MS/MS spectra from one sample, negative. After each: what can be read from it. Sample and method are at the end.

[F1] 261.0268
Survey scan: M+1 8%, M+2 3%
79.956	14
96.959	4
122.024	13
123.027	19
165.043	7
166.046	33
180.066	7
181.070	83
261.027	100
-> Candidate ion formulas, none certain: C10H13O4S2- (score 0.59, explains 69%). If right, neutral C10H14O4S2, [M-H]-. Under C10H13O4S2-: main product ions: 181.070 C10H13OS-, 123.027 C7H7S-. Precursor loses SO3 to 181.070. It comes off at 4.6 min.

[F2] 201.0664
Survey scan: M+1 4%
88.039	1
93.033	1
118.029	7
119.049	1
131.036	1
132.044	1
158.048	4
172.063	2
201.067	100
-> Ion C11H9N2O2-, likely [M-H]- of C11H10N2O2; structure open. It comes off at 6.2 min.
Peaks: m/z 201.067 C11H9N2O2- precursor; m/z 172.063 C10H8N2O-•; m/z 158.048 C9H6N2O-•; m/z 118.029 C7H4NO- (loss of C4H5NO)

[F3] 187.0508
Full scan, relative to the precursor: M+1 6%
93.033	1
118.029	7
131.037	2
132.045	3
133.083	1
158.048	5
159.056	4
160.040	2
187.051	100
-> Precursor loses HCN to 160.040, CO to 159.056. It comes off at 4.5 min.

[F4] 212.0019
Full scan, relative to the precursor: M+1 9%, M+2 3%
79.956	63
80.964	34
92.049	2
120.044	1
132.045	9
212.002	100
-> Best ion formula, uncertain: C8H6NO4S-. The call may need more than this one scan. It comes off at 5.5 min.

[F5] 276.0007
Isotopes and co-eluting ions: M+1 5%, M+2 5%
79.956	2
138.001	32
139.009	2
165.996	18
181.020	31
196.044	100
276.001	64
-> [M-H]- of C9H11NO5S2; best candidate, uncertain: 3-(methylthio)acetaminophen sulfate, CSc1cc(NC(C)=O)ccc1OS(=O)(=O)O. It comes off at 4.2 min.
Chance of each structure for C9H11NO5S2 [M-H]-: 3-(methylthio)acetaminophen sulfate, CSc1cc(NC(C)=O)ccc1OS(=O)(=O)O 0.68; none of these 0.32
Peaks: m/z 276.001 C9H10NO5S2- precursor; m/z 196.044 C9H10NO2S- (loss of SO3); m/z 181.020 C8H7NO2S-•; m/z 165.996 C7H4NO2S- (loss of C2H6O3S); m/z 138.001 C6H4NOS- (loss of C3H6O4S)

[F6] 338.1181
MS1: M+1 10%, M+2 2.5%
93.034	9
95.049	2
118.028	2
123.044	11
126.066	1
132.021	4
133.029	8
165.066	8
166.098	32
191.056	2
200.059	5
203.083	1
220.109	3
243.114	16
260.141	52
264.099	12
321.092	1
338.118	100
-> [M-H]- of C15H21N3O4S; a weak lead is CC1(C)SC(CNC(=O)C(N)c2ccc(O)cc2)NC1C(=O)O or something close to it. Class: Carboxylic acids and derivatives. It comes off at 4.5 min.
Chance of each structure for C15H21N3O4S [M-H]-: CC1(C)SC(CNC(=O)C(N)c2ccc(O)cc2)NC1C(=O)O 0.27; none of these 0.73
Peaks: m/z 338.118 C15H20N3O4S- precursor; m/z 264.099 C12H14N3O4- (loss of C3H6S); m/z 260.141 C14H18N3O2- (loss of CH2O2S); m/z 243.114 C14H15N2O2- (loss of CH5NO2S); m/z 220.109 C11H14N3O2- (loss of C4H6O2S); m/z 200.059 C11H8N2O2-•; m/z 166.098 C8H12N3O- (loss of C7H8O3S); m/z 165.066 C8H9N2O2- (loss of C7H11NO2S); m/z 133.029 C8H5O2-

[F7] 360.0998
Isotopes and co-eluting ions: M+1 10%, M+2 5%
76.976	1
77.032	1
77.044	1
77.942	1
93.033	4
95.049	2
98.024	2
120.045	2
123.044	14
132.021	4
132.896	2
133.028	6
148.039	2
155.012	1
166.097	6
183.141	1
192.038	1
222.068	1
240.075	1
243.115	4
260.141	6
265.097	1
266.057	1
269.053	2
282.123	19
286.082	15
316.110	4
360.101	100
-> Candidate ion formulas, none certain: C15H17F3N3O2S- (score 0.63, explains 90%). If right, neutral C15H18F3N3O2S, [M-H]-. Under C15H17F3N3O2S-: fragment formulas: 316.110 C14H17F3N3S-, 282.123 C14H15F3N3-, 269.053 C12H8F3N2O2-, 265.097 C14H12F3N2-, 243.115 C14H15N2O2-, 240.075 C11H9F3N3-, 222.068 C10H9FN3O2-, 155.012 C8H2F3-, 148.039 C6H5F3N-, 120.045 C7H6NO-, 98.024 C2H3F3N-, 77.044 C3H9S-. Precursor loses CO2 to 316.110. It comes off at 5.4 min.

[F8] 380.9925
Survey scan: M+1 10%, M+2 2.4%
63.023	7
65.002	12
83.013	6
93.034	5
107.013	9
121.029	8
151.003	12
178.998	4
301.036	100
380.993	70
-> [M-H]- of C15H10O10S; a weak lead is quercetin 3'-sulfate, O=c1c(O)c(-c2ccc(O)c(OS(=O)(=O)O)c2)oc2cc(O)cc(O)c12 or something close to it. Class: Flavonoids. It comes off at 6.6 min.
Chance of each structure for C15H10O10S [M-H]-: Quercetin 3-O-sulfate, O=c1c(OS(=O)(=O)O)c(-c2ccc(O)c(O)c2)oc2cc(O)cc(O)c12 0.30; quercetin 3'-sulfate, O=c1c(O)c(-c2ccc(O)c(OS(=O)(=O)O)c2)oc2cc(O)cc(O)c12 0.19; O=c1c(O)c(-c2ccc(OS(=O)(=O)O)c(O)c2)oc2cc(O)cc(O)c12 0.11; none of these 0.40
Peaks: m/z 380.993 C15H9O10S- precursor; m/z 301.036 C15H9O7- (loss of SO3); m/z 121.029 C7H5O2-; m/z 83.013 C4H3O2-

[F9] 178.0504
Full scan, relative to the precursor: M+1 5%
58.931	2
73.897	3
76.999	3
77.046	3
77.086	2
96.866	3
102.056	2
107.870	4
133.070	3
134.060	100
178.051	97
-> Candidate ion formulas, none certain: C9H8NO3- (score 0.93, explains 44%). If right, neutral C9H9NO3, [M-H]-. Precursor loses CO2 to 134.060. It comes off at 4.1 min.

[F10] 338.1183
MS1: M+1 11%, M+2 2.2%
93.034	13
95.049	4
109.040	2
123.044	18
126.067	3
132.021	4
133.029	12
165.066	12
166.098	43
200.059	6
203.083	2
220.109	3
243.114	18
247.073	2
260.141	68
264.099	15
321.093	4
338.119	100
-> [M-H]- of C15H21N3O4S; a weak lead is CC1(C)SC(CNC(=O)C(N)c2ccc(O)cc2)NC1C(=O)O or something close to it. Class: Carboxylic acids and derivatives. It comes off at 5.8 min.
Chance of each structure for C15H21N3O4S [M-H]-: CC1(C)SC(CNC(=O)C(N)c2ccc(O)cc2)NC1C(=O)O 0.27; none of these 0.73
Peaks: m/z 338.119 C15H20N3O4S- precursor; m/z 321.093 C15H17N2O4S- (loss of NH3); m/z 264.099 C12H14N3O4- (loss of C3H6S); m/z 260.141 C14H18N3O2- (loss of CH2O2S); m/z 243.114 C14H15N2O2- (loss of CH5NO2S); m/z 220.109 C11H14N3O2- (loss of C4H6O2S); m/z 166.098 C8H12N3O- (loss of C7H8O3S); m/z 165.066 C8H9N2O2- (loss of C7H11NO2S); m/z 93.034 C4H3N3-•

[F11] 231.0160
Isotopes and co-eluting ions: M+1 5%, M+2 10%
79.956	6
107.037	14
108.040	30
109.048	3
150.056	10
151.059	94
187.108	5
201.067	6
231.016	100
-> Best ion formula, uncertain: C8H8NO5S-. What was isolated is the M+1 isotope of that ion. It comes off at 4.8 min.

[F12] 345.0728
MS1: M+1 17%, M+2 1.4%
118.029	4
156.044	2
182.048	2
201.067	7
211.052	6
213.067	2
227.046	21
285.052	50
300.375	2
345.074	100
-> Best ion formula, uncertain: C16H13N2O7-. It comes off at 5.2 min.
Peaks: m/z 345.074 C16H13N2O7- precursor; m/z 285.052 C14H9N2O5- (loss of C2H4O2); m/z 227.046 C12H7N2O3- (loss of C4H6O4); m/z 211.052 C12H7N2O2- (loss of C4H6O5); m/z 201.067 C11H9N2O2- (loss of C5H4O5); m/z 118.029 C7H4NO-

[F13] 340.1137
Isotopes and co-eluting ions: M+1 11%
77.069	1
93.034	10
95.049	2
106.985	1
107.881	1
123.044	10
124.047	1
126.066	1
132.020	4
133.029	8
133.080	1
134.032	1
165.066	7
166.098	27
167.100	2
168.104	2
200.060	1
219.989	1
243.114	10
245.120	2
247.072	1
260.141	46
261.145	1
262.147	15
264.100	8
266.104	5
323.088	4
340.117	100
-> Candidate ion formulas, none certain: C18H18N3O2S- (score 0.40, explains 86%). It comes off at 5.0 min.

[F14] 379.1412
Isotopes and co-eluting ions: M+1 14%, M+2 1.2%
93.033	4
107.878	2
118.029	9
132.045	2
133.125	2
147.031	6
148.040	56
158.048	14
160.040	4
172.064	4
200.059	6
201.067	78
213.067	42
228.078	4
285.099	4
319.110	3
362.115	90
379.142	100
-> Best ion formula, uncertain: C20H19N4O4-. It comes off at 4.9 min.
Chance of each structure for C20H20N4O4 [M-H]-: NC(C(=O)NCCc1cnc(-c2ccc(O)cc2)c(=O)[nH]1)c1ccc(O)cc1 0.15; none of these 0.85
Peaks: m/z 379.142 C20H19N4O4- precursor; m/z 362.115 C20H16N3O4- (loss of NH3); m/z 285.099 C14H13N4O3- (loss of C6H6O); m/z 228.078 C12H10N3O2- (loss of C8H9NO2); m/z 213.067 C12H9N2O2- (loss of C8H10N2O2); m/z 201.067 C11H9N2O2- (loss of C9H10N2O2); m/z 158.048 C9H6N2O-•; m/z 118.029 C7H4NO-

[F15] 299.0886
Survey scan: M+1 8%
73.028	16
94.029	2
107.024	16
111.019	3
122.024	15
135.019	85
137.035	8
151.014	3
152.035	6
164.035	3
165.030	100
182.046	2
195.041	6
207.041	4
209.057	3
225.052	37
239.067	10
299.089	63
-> Candidate ion formulas, none certain: C12H15N2O7- (score 0.82, explains 95%). If right, neutral C12H16N2O7, [M-H]-. Under C12H15N2O7-: peaks explained: 239.067 C10H11N2O5-, 225.052 C9H9N2O5-, 195.041 C8H7N2O4-, 165.030 C7H5N2O3-, 152.035 C7H6NO3-, 137.035 C6H5N2O2-, 122.024 C6H4NO2-, 107.024 C5H3N2O-, 73.028 C3H5O2-. It comes off at 4.0 min.

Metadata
Source: Homo sapiens
MS platform: Thermo Q Exactive HF hybrid Orbitrap
Clinical group: not peanut allergic (tolerant)
Material: feces
Time: infancy
Run details: chromatography: HILIC; SeQuant ZIC-pHILIC (150 x 2.1 mm,5um); allergic infant: Tolerant infant
Study: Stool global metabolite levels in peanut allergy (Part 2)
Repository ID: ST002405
